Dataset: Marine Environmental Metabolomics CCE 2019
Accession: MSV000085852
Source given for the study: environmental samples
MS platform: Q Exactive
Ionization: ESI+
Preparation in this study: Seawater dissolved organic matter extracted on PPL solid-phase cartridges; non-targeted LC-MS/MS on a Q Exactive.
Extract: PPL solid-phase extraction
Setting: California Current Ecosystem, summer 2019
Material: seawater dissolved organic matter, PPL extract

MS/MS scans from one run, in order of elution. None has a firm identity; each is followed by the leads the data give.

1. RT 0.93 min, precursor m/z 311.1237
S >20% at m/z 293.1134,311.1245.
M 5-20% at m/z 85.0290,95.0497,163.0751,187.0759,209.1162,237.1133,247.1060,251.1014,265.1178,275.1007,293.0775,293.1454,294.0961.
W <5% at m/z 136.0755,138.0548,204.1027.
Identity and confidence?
C14H19N2O6+; most likely C14H18N2O6 as [M+H]+. No structure assigned.
Peak assignments: 85.0290 C4H5O2+ | 95.0497 C6H7O+ | 136.0755 C8H10NO+ | 138.0548 C7H8NO2+ | 163.0751 C10H11O2+ | 187.0759 C12H11O2+ | 204.1027 C12H14NO2+ | 237.1133 C13H17O4+ (loss of CH2N2O2) | 293.1134 C14H17N2O5+ (loss of H2O) | 311.1245 C14H19N2O6+ (precursor)

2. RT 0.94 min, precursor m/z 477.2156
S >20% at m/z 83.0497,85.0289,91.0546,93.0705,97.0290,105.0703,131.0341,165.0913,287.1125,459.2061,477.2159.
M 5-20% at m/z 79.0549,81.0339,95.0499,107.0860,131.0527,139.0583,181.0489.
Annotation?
Precursor loses H2O to 459.2061. Fragments with one fitting formula: 131.0341 C5H7O4+, 107.0860 C8H11+, 105.0703 C8H9+, 97.0290 C5H5O2+, 93.0705 C7H9+, 91.0546 C7H7+, 85.0289 C4H5O2+, 83.0497 C5H7O+, 81.0339 C5H5O+, 79.0549 C6H7+. Ranked ion formulas (unconfirmed): C22H37O9S+ (91% of fragment height). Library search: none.

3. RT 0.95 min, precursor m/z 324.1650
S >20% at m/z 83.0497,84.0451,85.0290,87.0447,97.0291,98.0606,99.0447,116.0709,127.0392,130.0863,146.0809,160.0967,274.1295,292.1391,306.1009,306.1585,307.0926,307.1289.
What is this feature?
C13H26NO8+; most likely C13H25NO8 as [M+H]+. No structure assigned.
Peak assignments: 83.0497 C5H7O+ | 84.0451 C4H6NO+ | 85.0290 C4H5O2+ | 87.0447 C4H7O2+ | 97.0291 C5H5O2+ | 98.0606 C5H8NO+ | 99.0447 C5H7O2+ | 116.0709 C5H10NO2+ | 127.0392 C6H7O3+ | 130.0863 C6H12NO2+ | 146.0809 C6H12NO3+ | 160.0967 C7H14NO3+ | 274.1295 C12H20NO6+ (loss of CH6O2) | 292.1391 C12H22NO7+ (loss of CH4O)

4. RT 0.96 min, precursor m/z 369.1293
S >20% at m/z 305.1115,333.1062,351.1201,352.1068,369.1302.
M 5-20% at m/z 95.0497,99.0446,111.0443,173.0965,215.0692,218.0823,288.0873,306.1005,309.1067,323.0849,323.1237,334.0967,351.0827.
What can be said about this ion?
Best ion formula, uncertain: C17H25N2O3S2+. This scan alone may not settle the call.
Peak assignments: 95.0497 C6H7O+ | 99.0446 C5H7O2+ | 111.0443 C6H7O2+ | 218.0823 C12H12NO3+ | 288.0873 C16H18NS2+ (loss of CH7NO3) | 351.1201 C17H23N2O2S2+ (loss of H2O) | 369.1302 C17H25N2O3S2+ (precursor)
Structure candidates for C17H24N2O3S2 [M+H]+, most likely first: CCCCc1cc2c(CC(O)(C(=O)O)C(N)CSC)nccc2s1: 0.15 | something else: 0.85

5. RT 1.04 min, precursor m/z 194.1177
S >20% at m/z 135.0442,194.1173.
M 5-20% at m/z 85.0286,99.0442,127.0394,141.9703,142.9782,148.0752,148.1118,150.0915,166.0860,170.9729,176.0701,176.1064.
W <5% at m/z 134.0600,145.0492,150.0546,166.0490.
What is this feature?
Precursor loses C2H4 to 166.0860, CH2O2 to 148.1118, C2H6O to 148.0752, C3H9N to 135.0442. Fragments with one fitting formula: 150.0915 C9H12NO+, 134.0600 C8H8NO+, 99.0442 C5H7O2+, 85.0286 C4H5O2+. No confident formula. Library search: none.

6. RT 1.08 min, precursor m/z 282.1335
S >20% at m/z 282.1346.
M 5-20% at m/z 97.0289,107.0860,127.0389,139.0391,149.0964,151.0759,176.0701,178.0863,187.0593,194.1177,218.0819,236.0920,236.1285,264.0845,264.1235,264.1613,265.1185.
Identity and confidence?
C14H20NO5+; most likely C14H19NO5 as [M+H]+. No structure assigned.
Peak assignments: 97.0289 C5H5O2+ | 107.0860 C8H11+ | 127.0389 C6H7O3+ | 139.0391 C7H7O3+ | 149.0964 C10H13O+ | 151.0759 C9H11O2+ | 176.0701 C10H10NO2+ | 178.0863 C10H12NO2+ | 194.1177 C11H16NO2+ (loss of C3H4O3) | 218.0819 C12H12NO3+ (loss of C2H8O2) | 236.0920 C12H14NO4+ (loss of C2H6O) | 236.1285 C13H18NO3+ (loss of CH2O2) | 264.1235 C14H18NO4+ (loss of H2O) | 282.1346 C14H20NO5+ (precursor)
Structure candidates for C14H19NO5 [M+H]+, most likely first: CC(=O)CC(C)NC(Cc1ccc(O)c(O)c1)C(=O)O: 0.10 | something else: 0.90

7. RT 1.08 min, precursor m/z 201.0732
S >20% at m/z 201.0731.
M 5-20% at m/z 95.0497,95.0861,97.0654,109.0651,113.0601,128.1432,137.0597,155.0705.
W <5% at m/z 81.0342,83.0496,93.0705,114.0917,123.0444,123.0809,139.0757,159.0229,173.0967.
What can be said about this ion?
Best ion formula, uncertain: C7H14NaO5+.
Peak assignments: 81.0342 C5H5O+ | 83.0496 C5H7O+ | 93.0705 C7H9+ | 95.0497 C6H7O+ | 97.0654 C6H9O+ | 109.0651 C7H9O+ (loss of H5NaO4) | 113.0601 C6H9O2+ (loss of CH5NaO3) | 123.0444 C7H7O2+ (loss of H7NaO3) | 201.0731 C7H14NaO5+ (precursor)

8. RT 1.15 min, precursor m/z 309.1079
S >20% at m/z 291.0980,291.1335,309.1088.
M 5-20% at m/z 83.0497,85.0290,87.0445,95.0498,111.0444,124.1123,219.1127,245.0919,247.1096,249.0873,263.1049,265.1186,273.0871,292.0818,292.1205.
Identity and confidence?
C14H17N2O6+; most likely C14H16N2O6 as [M+H]+. No structure assigned.
Peak assignments: 83.0497 C5H7O+ | 85.0290 C4H5O2+ | 87.0445 C4H7O2+ | 95.0498 C6H7O+ | 111.0444 C6H7O2+ | 124.1123 C8H14N+ | 219.1127 C12H15N2O2+ (loss of C2H2O4) | 245.0919 C13H13N2O3+ (loss of CH2O2 + H2O) | 249.0873 C12H13N2O4+ (loss of C2H4O2) | 265.1186 C13H17N2O4+ (loss of CO2) | 273.0871 C14H13N2O4+ (loss of 2 H2O) | 291.0980 C14H15N2O5+ (loss of H2O) | 292.0818 C14H14NO6+ (loss of NH3) | 309.1088 C14H17N2O6+ (precursor)
